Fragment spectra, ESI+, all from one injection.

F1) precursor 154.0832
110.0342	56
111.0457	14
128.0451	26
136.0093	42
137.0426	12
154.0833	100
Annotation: Best ion formula, uncertain: C6H13NNaO2+. This spectrum alone may not be enough to confirm it. RT 0.6 min.

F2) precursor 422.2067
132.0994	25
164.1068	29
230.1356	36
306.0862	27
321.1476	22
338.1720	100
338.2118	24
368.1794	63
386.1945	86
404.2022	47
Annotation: Best ion formula, uncertain: C24H28N3O4+. RT 0.6 min.

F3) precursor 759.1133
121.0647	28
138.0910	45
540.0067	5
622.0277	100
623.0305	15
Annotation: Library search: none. Formula: undetermined. By mass alone: 138.0910 C8H12NO+, 121.0647 C8H9O+. RT 0.6 min.

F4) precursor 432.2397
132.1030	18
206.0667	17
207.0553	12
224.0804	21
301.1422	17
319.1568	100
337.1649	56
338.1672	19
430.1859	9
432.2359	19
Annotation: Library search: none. Formula: undetermined. RT 0.6 min.

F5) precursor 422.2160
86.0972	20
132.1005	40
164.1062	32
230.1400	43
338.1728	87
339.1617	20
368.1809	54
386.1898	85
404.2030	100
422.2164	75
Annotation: Ion formula C22H32NO7+; adduct and structure open. RT 0.6 min.

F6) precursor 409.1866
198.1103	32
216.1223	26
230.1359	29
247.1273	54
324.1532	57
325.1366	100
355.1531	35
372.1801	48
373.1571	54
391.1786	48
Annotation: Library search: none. Formula: undetermined. Losses from the precursor: 3 H2O to 355.1531. RT 0.6 min.

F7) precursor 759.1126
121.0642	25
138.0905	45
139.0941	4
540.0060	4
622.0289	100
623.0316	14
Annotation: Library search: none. Formula: undetermined. By mass alone: 138.0905 C8H12NO+, 121.0642 C8H9O+. RT 0.7 min.

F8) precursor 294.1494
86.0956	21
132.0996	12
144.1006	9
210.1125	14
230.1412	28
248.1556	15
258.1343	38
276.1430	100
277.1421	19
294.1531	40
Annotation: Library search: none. Formula: undetermined. By mass alone: 86.0956 C5H12N+. RT 0.7 min.

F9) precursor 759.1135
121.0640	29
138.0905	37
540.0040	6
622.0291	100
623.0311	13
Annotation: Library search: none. Formula: undetermined. By mass alone: 138.0905 C8H12NO+, 121.0640 C8H9O+. RT 0.7 min.

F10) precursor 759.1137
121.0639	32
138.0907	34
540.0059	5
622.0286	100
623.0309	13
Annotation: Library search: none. Formula: undetermined. By mass alone: 138.0907 C8H12NO+, 121.0639 C8H9O+. RT 0.7 min.

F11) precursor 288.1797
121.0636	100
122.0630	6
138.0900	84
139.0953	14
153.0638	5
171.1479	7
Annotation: Best ion formula, uncertain: C14H26NO5+. This scan alone may not settle the call. RT 0.7 min.
Peak assignments: 138.0900 = C8H12NO+; 121.0636 = C8H9O+

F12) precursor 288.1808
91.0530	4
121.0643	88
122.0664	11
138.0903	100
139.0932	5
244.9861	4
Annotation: Best ion formula, uncertain: C14H26NO5+. This scan alone may not settle the call. RT 0.8 min.
Peak assignments: 138.0903 = C8H12NO+; 121.0643 = C8H9O+; 91.0530 = C7H7+

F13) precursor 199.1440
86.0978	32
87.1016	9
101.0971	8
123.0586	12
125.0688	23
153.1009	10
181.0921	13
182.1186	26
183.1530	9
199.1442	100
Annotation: Best ion formula, uncertain: C10H19N2O2+. This scan alone may not settle the call. RT 0.8 min.

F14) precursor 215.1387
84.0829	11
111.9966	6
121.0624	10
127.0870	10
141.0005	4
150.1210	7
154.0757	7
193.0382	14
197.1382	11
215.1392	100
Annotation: Ion formula C10H19N2O3+; adduct and structure open. This scan alone may not settle the call. RT 0.8 min.

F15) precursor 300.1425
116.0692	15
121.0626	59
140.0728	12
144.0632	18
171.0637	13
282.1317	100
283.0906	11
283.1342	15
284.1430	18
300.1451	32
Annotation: Best ion formula, uncertain: C14H22NO6+. This scan alone may not settle the call. RT 0.8 min.

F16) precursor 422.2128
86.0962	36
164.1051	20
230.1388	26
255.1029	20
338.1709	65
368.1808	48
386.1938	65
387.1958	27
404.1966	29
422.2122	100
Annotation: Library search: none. Formula: undetermined. Losses from the precursor: 3 H2O to 368.1808. By mass alone: 86.0962 C5H12N+. RT 0.8 min.

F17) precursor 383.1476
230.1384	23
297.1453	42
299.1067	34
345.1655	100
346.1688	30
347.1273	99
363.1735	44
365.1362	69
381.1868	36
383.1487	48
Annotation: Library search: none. Formula: undetermined. Losses from the precursor: H2O to 365.1362, C3H2O3 to 297.1453. RT 0.8 min.

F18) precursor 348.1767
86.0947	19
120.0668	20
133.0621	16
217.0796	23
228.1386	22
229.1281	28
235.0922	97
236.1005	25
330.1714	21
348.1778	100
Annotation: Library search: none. Formula: undetermined. RT 0.8 min.

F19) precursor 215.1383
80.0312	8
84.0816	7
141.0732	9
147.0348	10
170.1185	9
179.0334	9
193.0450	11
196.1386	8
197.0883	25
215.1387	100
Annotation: Ion formula C10H19N2O3+; adduct and structure open. This scan alone may not settle the call. RT 0.8 min.

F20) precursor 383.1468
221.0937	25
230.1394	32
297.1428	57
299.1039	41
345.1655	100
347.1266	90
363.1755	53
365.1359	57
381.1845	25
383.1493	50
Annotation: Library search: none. Formula: undetermined. Losses from the precursor: C6H10O5 to 221.0937. RT 0.8 min.

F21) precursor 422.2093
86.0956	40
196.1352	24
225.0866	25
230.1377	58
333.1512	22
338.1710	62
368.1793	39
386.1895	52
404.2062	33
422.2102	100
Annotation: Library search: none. Formula: undetermined. By mass alone: 86.0956 C5H12N+. RT 0.9 min.

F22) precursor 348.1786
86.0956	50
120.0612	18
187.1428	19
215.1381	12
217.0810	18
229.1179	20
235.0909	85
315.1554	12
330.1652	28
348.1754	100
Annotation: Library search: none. Formula: undetermined. By mass alone: 86.0956 C5H12N+. RT 0.9 min.

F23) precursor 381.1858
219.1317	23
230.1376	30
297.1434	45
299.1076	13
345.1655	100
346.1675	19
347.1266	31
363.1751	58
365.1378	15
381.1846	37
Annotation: C15H29N2O9+; most likely C15H28N2O9 as [M+H]+. No structure assigned. RT 0.9 min.

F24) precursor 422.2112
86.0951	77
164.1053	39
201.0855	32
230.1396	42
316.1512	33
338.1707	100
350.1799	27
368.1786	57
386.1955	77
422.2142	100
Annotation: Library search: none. Formula: undetermined. Losses from the precursor: 3 H2O to 368.1786. By mass alone: 86.0951 C5H12N+. RT 0.9 min.

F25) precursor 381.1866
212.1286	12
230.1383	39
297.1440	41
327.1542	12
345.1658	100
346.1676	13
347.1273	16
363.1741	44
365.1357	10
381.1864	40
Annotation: C15H29N2O9+; most likely C15H28N2O9 as [M+H]+. No structure assigned. Likely class: Carboxylic acids and derivatives. RT 0.9 min.
Peak assignments: 381.1864 = C15H29N2O9+ precursor; 363.1741 = C15H27N2O8+; 327.1542 = C15H23N2O6+; 297.1440 = C14H21N2O5+; 230.1383 = C11H20NO4+; 212.1286 = C14H16N2+•

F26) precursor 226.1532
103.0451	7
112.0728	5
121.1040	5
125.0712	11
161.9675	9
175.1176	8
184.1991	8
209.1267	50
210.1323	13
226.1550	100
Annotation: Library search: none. Formula: undetermined. Losses from the precursor: NH3 to 209.1267. RT 0.9 min.

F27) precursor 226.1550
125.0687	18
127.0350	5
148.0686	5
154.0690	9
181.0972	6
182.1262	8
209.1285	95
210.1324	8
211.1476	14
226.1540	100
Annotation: Ion formula C11H20N3O2+; adduct and structure open. This scan alone may not settle the call. RT 1.0 min.

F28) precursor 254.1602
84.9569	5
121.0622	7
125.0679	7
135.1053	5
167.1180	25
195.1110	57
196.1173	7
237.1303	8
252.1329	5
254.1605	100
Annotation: Tentatively Verpacamide A, NC(N)=NCCCC1NC(=O)C2CCCN2C1=O or a related isomer (C11H19N5O2, [M+H]+). This scan alone may not settle the call. RT 1.0 min.
Peak assignments: 254.1605 = C11H20N5O2+ precursor; 195.1110 = C10H15N2O2+; 121.0622 = C6H7N3+•
Structure candidates for C11H19N5O2 [M+H]+, most likely first: Verpacamide A, NC(N)=NCCCC1NC(=O)C2CCCN2C1=O (0.61); something else (0.39)

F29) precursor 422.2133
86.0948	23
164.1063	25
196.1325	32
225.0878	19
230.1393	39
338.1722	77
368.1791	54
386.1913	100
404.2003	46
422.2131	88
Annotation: Best ion formula, uncertain: C17H32N3O9+. RT 1.0 min.
Peak assignments: 422.2131 = C17H32N3O9+ precursor; 404.2003 = C17H30N3O8+; 386.1913 = C17H28N3O7+; 368.1791 = C17H26N3O6+; 230.1393 = C14H18N2O+•; 225.0878 = C13H11N3O+•; 196.1325 = C11H18NO2+; 164.1063 = C10H14NO+
Structure candidates for C17H31N3O9 [M+H]+, most likely first: CC(C)CC(NCC(=O)C(O)C(O)C(O)CO)C(=O)NC(CCC(N)=O)C(=O)O (in silico) (0.07); CCC(C)C(NCC(=O)C(O)C(O)C(O)CO)C(=O)NC(CCC(N)=O)C(=O)O (in silico) (0.03); something else (0.90)

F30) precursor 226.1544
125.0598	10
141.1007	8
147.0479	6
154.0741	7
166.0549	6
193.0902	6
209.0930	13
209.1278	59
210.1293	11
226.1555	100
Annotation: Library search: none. Formula candidates: C11H20N3O2+ (31% of fragment height). Top candidate: [M+H]+ of C11H19N3O2. Assuming C11H20N3O2+: peaks explained: 209.1278 C11H17N2O2+, 141.1007 C7H13N2O+, 125.0598 C7H9O2+. Losses from the precursor: NH3 to 209.1278. RT 1.0 min.

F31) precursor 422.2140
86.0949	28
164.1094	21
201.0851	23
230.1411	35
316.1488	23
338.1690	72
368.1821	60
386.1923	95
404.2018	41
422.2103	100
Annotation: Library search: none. Formula: undetermined. Losses from the precursor: H2O to 404.2018, 2 H2O to 386.1923, 3 H2O to 368.1821. RT 1.0 min.

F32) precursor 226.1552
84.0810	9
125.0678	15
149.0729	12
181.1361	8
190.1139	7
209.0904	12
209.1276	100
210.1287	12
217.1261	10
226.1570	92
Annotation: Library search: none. Formula candidates: C11H20N3O2+ (29% of fragment height). Top candidate: [M+H]+ of C11H19N3O2. Assuming C11H20N3O2+: assigned ions: 209.1276 C11H17N2O2+, 84.0810 C5H10N+. Losses from the precursor: NH3 to 209.1276. RT 1.0 min.

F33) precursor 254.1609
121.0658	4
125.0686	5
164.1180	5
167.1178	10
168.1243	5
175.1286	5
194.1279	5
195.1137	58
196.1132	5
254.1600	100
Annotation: Ion formula C11H20N5O2+; adduct and structure open. This scan alone may not settle the call. RT 1.0 min.

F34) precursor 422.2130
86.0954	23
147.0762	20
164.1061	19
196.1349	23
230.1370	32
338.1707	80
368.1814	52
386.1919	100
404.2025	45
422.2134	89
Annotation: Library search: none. Formula: undetermined. By mass alone: 164.1061 C10H14NO+, 86.0954 C5H12N+. RT 1.0 min.

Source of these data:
Sample origin: Homo sapiens
Acquired on: maXis
Study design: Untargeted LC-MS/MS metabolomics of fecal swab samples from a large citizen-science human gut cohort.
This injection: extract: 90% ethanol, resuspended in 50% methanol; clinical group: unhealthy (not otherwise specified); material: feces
Dataset: AmericanGut3K dataset
